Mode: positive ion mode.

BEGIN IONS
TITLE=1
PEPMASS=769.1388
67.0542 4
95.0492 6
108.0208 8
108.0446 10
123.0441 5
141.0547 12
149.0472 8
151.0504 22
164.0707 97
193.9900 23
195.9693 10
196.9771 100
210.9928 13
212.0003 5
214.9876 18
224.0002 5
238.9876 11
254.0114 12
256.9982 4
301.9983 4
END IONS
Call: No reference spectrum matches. No formula scored well. Low-mass fragments fit 141.0547 C7H9O3+, 108.0446 C6H6NO+, 95.0492 C6H7O+. Collision energy 80.

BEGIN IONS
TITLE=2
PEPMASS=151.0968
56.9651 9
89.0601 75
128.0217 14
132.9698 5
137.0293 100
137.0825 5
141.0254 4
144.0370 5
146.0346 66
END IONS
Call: Ion C6H15O4+, likely [M+H]+ of C6H14O4; structure open. Some main peaks are unassigned, so the spectrum may be mixed. Collision energy 20.

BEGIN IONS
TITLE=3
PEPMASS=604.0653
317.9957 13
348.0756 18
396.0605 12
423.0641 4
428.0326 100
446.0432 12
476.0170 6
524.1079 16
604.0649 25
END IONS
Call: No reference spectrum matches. No formula scored well. Mass differences fit SO3 to 524.1079, C6H8O6 to 428.0326. Collision energy 15.

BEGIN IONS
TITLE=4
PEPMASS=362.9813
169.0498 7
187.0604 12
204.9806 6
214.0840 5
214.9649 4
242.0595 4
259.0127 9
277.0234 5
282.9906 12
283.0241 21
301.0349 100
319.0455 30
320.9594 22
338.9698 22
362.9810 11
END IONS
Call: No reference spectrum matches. No formula scored well. Mass differences fit SO3 to 283.0241. Collision energy 20.

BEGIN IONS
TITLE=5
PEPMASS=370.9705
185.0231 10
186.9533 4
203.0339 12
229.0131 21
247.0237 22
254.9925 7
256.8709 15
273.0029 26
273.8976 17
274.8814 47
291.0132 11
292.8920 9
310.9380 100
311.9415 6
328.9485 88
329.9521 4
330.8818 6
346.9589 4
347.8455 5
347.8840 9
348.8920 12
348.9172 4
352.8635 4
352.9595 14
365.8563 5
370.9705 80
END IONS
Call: Reads as inorganic or metal-containing ion. (p = 0.65). Collision energy 10.

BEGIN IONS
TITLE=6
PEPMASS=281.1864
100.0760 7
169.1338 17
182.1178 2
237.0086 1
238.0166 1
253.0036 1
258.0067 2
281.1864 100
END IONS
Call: Best ion formula, uncertain: C15H25N2O3+. (p = 0.55). Collision energy 15.
Peaks:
  100.0760: C5H10NO+
  169.1338: C9H17N2O+
  182.1178: C10H16NO2+ (C5H9NO lost)
  281.1864: precursor

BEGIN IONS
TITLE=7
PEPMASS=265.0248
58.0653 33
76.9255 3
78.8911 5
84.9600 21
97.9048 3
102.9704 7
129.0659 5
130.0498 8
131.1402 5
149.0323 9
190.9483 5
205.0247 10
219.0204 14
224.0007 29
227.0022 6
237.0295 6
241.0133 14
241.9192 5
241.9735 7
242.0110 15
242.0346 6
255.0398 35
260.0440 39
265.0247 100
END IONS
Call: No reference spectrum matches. No formula scored well. Mass differences fit CO to 237.0295, CH2O2 to 219.0204. Low-mass fragments fit 130.0498 C5H8NO3+, 129.0659 C5H9N2O2+, 58.0653 C3H8N+. Collision energy 10.

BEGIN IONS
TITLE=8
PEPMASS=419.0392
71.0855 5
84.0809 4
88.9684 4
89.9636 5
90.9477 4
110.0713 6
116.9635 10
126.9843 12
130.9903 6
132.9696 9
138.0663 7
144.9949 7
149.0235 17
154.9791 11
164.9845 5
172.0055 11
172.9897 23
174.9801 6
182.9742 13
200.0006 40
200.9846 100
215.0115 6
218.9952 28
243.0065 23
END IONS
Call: Probably not a sample metabolite as such: iron adduct ion, FeC13H19N2O10+. (p = 0.53). Collision energy 50.

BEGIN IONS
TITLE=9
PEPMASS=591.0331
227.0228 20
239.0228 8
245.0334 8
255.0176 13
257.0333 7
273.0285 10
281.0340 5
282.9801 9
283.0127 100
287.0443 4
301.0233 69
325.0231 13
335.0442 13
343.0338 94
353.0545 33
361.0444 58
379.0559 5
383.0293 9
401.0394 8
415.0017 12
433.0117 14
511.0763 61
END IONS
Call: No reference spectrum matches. No formula scored well. Mass differences fit SO3 to 511.0763, C6H8O6 to 415.0017. Collision energy 20.

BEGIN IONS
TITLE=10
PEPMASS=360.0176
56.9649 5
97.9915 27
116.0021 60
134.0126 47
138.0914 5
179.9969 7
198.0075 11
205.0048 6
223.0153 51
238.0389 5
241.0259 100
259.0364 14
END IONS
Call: Probably not a sample metabolite as such: calcium adduct ion, CaC18H10NO5+. (p = 0.52). Collision energy 60.

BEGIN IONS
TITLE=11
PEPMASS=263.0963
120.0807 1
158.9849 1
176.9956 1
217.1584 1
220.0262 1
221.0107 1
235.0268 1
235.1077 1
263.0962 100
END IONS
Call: Ion formula C12H15N4OS+; adduct and structure open. This scan alone may not settle the call. Collision energy 15.

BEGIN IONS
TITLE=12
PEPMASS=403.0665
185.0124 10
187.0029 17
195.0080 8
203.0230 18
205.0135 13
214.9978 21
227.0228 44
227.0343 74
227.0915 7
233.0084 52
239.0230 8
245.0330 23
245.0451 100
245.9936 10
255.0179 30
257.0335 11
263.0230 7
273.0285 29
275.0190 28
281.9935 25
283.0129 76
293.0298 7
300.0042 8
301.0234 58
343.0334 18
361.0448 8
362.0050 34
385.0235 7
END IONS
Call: Reads as metal adduct ion. (p = 0.61). Collision energy 20.

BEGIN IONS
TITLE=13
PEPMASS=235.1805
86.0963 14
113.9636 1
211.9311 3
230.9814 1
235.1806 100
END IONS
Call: Ion C14H23N2O+, likely [M+H]+ of C14H22N2O; structure open. (p = 0.89). Collision energy 10.
Peaks:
  86.0963: C5H12N+
  235.1806: precursor

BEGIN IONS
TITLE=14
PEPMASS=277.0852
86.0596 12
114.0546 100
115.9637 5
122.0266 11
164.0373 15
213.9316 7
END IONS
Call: Ion C10H17N2O5S+, likely [M+H]+ of C10H16N2O5S; structure open. Class: Carboxylic acids and derivatives. (p = 0.81). Collision energy 20.
Peaks:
  86.0596: C4H8NO+
  114.0546: C5H8NO2+
  122.0266: C3H8NO2S+
  164.0373: C5H10NO3S+

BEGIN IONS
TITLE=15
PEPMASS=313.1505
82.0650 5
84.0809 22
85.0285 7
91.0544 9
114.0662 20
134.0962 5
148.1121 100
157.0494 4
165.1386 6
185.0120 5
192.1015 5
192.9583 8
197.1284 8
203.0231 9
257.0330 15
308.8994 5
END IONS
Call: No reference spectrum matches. Formula candidates: C16H26ClN2S+, score 0.09. Low-mass fragments fit 165.1386 C10H17N2+, 148.1121 C10H14N+, 114.0662 C4H8N3O+, 91.0544 C7H7+, 85.0285 C4H5O2+, 84.0809 C5H10N+. Collision energy 30.

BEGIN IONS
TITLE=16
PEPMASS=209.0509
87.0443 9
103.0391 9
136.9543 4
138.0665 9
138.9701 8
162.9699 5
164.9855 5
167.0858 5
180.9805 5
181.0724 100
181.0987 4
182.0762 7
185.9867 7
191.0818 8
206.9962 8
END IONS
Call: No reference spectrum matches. No formula scored well. Collision energy 20.

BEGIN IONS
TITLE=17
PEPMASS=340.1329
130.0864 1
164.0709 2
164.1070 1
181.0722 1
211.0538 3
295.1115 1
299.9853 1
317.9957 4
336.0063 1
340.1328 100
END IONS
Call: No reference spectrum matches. No formula scored well. Mass differences fit CH3NO to 295.1115. Low-mass fragments fit 164.1070 C10H14NO+, 130.0864 C6H12NO2+. Collision energy 15.

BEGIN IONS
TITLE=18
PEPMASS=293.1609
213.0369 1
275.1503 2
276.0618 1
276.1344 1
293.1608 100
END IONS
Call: Ion C14H21N4O3+, likely [M+H]+ of C14H20N4O3; structure open. (p = 0.72). Collision energy 10.
Peaks:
  275.1503: C14H19N4O2+ (H2O lost)
  276.1344: C14H18N3O3+ (NH3 lost)
  293.1608: precursor

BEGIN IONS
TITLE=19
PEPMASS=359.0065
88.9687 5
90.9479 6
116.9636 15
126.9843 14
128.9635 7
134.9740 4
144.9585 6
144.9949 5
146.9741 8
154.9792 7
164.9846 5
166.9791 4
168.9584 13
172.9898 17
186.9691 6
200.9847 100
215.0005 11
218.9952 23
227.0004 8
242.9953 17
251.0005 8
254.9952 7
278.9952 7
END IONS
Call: Probably not a sample metabolite as such: iron adduct ion, FeC12H15O9+. (p = 0.88). Collision energy 40.

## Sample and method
Organism listed for the study: Homo sapiens
Project: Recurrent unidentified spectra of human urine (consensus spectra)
